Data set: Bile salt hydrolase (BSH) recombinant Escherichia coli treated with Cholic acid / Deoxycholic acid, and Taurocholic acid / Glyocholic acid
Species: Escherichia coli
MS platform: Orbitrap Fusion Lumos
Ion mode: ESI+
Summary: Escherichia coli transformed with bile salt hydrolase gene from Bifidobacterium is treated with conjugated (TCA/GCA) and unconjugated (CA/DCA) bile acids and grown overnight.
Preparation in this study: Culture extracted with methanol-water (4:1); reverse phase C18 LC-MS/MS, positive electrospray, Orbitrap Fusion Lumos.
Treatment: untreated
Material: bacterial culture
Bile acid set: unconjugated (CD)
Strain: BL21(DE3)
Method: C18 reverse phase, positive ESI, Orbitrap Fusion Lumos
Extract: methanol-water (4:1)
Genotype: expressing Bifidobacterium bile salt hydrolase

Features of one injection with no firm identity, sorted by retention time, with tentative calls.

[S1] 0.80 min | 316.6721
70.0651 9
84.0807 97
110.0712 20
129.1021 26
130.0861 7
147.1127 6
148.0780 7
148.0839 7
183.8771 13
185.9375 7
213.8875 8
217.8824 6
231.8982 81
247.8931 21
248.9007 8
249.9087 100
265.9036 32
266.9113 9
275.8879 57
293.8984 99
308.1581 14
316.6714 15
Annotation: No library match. No confident formula. Small ions: 110.0712 C5H8N3+, 84.0807 C5H10N+, 70.0651 C4H8N+. Commonly read as 110.0712 (histidine immonium), 84.0807 (lysine or pipecolate immonium), though other structures fit.

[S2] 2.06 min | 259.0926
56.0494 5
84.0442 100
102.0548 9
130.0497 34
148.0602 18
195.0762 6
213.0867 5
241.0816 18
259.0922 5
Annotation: [M+H-H2O]+ of C10H16N2O7; a weak lead is Glu-glu, NC(CCC(=O)O)C(=O)NC(CCC(=O)O)C(=O)O or something close to it. Likely class: Carboxylic acids and derivatives.
Possible structures (probability): Glu-glu, NC(CCC(=O)O)C(=O)NC(CCC(=O)O)C(=O)O as [M+H-H2O]+: 0.54; PyroGlu-Glu, O=C(O)CCC(NC(=O)C1CCC(=O)N1)C(=O)O as [M+H]+: 0.17; .gamma.-Glutamyl-L-glutamic Acid, NC(CCC(=O)NC(CCC(=O)O)C(=O)O)C(=O)O as [M+H-H2O]+: 0.08; something else: 0.21
Fragment ions: m/z 56.0494 C3H6N+; m/z 84.0442 C4H6NO+ (loss of C6H9NO5); m/z 102.0548 C4H8NO2+ (loss of C6H7NO4); m/z 130.0497 C5H8NO3+ (loss of C5H7NO3); m/z 195.0762 C9H11N2O3+ (loss of CH2O2 + H2O); m/z 213.0867 C9H13N2O4+ (loss of CH2O2); m/z 241.0816 C10H13N2O5+ (loss of H2O); m/z 259.0922 C10H15N2O6+ (precursor)

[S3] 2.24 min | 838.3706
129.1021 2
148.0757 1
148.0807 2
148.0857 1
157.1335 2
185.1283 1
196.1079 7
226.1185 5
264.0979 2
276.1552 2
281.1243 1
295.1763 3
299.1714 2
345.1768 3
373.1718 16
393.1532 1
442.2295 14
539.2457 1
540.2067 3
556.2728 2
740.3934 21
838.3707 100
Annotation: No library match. No confident formula. Mass differences fit H3PO4 to 740.3934. Small ions: 157.1335 C8H17N2O+, 129.1021 C6H13N2O+.

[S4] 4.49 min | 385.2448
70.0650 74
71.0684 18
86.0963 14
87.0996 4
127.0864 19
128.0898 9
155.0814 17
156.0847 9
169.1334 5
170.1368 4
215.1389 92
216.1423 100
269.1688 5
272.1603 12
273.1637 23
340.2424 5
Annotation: Ion C18H33N4O5+, likely [M+H]+ of C18H32N4O5; structure open. Likely class: Polypeptides.
Possible structures for C18H32N4O5 [M+H]+ (probability): CC(C)CC(N)C(=O)NCC(=O)N1CCCC1C(=O)NC(C(=O)O)C(C)C (in silico): 0.06; CCC(C)C(N)C(=O)NCC(=O)N1CCCC1C(=O)NC(C(=O)O)C(C)C (in silico): 0.04; something else: 0.90
Fragment ions: m/z 70.0650 C4H8N+; m/z 86.0963 C5H12N+; m/z 127.0864 C6H11N2O+; m/z 155.0814 C7H11N2O2+; m/z 169.1334 C9H17N2O+; m/z 215.1389 C10H19N2O3+ (loss of C8H14N2O2); m/z 272.1603 C12H22N3O4+ (loss of C6H11NO)

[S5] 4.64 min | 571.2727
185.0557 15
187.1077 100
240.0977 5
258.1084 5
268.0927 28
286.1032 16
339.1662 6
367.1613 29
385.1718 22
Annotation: Ion C24H39N6O10+, likely [M+H]+ of C24H38N6O10; structure open.
Fragment ions: m/z 185.0557 C7H9N2O4+; m/z 187.1077 C8H15N2O3+; m/z 240.0977 C10H14N3O4+; m/z 258.1084 C10H16N3O5+; m/z 268.0927 C11H14N3O5+; m/z 286.1032 C11H16N3O6+; m/z 339.1662 C15H23N4O5+; m/z 367.1613 C16H23N4O6+; m/z 385.1718 C16H25N4O7+ (loss of C8H14N2O3)

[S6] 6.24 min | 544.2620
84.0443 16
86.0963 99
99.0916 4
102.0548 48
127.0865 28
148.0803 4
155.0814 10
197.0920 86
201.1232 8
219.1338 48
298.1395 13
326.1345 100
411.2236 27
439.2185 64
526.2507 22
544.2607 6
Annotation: Ion formula probably C23H38N5O10+.
Fragment ions: m/z 84.0443 C4H6NO+; m/z 86.0963 C5H12N+; m/z 99.0916 C5H11N2+; m/z 102.0548 C4H8NO2+; m/z 127.0865 C6H11N2O+; m/z 155.0814 C7H11N2O2+; m/z 197.0920 C9H13N2O3+; m/z 201.1232 C9H17N2O3+; m/z 219.1338 C9H19N2O4+; m/z 298.1395 C13H20N3O5+; m/z 326.1345 C14H20N3O6+; m/z 411.2236 C19H31N4O6+ (loss of C4H7NO4); m/z 439.2185 C20H31N4O7+ (loss of C3H7NO3); m/z 526.2507 C23H36N5O9+ (loss of H2O); m/z 544.2607 C23H38N5O10+ (precursor)

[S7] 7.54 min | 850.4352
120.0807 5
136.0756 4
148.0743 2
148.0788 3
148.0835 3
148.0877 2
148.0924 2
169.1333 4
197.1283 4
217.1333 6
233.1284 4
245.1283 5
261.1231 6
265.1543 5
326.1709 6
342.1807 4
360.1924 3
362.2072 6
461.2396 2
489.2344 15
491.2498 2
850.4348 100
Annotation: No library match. No confident formula. Small ions: 169.1333 C9H17N2O+, 136.0756 C8H10NO+, 120.0807 C8H10N+. Commonly read as 136.0756 (tyrosine immonium), 120.0807 (phenylalanine immonium), though other structures fit.

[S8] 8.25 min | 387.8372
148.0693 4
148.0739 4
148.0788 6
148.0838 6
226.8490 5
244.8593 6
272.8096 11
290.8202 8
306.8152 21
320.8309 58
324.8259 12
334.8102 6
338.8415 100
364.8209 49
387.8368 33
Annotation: Reads as inorganic or metal-containing ion.
